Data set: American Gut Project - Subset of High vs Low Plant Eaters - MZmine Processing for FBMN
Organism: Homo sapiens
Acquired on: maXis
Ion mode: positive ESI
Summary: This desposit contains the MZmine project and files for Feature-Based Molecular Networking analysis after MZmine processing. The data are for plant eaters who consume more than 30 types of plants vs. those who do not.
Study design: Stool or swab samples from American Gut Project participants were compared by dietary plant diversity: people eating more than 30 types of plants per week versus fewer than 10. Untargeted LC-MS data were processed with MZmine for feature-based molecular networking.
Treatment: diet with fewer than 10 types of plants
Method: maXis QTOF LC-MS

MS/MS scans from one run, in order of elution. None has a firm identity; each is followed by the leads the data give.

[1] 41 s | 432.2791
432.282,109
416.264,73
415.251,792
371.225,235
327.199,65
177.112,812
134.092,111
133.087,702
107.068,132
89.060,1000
Ion formula probably C18H42NO10+. A better scan would help confirm this. Confidence 0.81.
Fragment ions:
415.251 = C18H39O10+ loss of NH3
177.112 = C8H17O4+
133.087 = C6H13O3+
89.060 = C4H9O2+

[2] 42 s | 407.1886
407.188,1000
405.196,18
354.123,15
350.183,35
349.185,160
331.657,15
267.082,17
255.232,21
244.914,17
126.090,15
Ion formula probably C16H32NaO10+. A better scan would help confirm this. Confidence 0.82.
Fragment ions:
407.188 = C16H32NaO10+ precursor
349.185 = C16H29O8+ loss of H3NaO2

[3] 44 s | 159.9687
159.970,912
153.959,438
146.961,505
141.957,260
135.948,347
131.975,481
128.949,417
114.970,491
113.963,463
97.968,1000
Reads as inorganic or metal-containing ion. Confidence 0.80.

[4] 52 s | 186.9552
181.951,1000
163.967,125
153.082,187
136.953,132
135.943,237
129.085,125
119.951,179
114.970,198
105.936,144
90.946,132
Reads as inorganic or metal-containing ion. Confidence 0.65.

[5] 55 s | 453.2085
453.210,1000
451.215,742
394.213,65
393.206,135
Ion formula probably C18H38KO10+. This ion alone may not settle the call.

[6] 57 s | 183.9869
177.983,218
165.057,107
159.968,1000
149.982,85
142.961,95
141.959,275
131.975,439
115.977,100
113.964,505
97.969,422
Reads as inorganic or metal-containing ion. Confidence 0.80.

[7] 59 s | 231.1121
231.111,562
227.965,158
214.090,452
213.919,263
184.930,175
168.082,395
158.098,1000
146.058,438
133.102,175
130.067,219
Ion C13H15N2O2+, likely [M+H]+ of C13H14N2O2; structure open. Much of the strong signal is not assigned to this ion.

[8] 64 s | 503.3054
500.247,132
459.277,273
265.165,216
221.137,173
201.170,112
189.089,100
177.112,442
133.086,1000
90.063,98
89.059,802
[M+H]+ of C22H46O12, probably undecaethylene glycol, OCCOCCOCCOCCOCCOCCOCCOCCOCCOCCOCCO. Confidence 0.85.
Fragment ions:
177.112 = C8H17O4+ (*CCOCCOCCOCCO)
133.086 = C6H13O3+ (*CCOCCOCCO)
89.059 = C4H9O2+ (*CCOCCO)
Chance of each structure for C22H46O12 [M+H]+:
0.85 undecaethylene glycol, OCCOCCOCCOCCOCCOCCOCCOCCOCCOCCOCCO
0.15 not listed
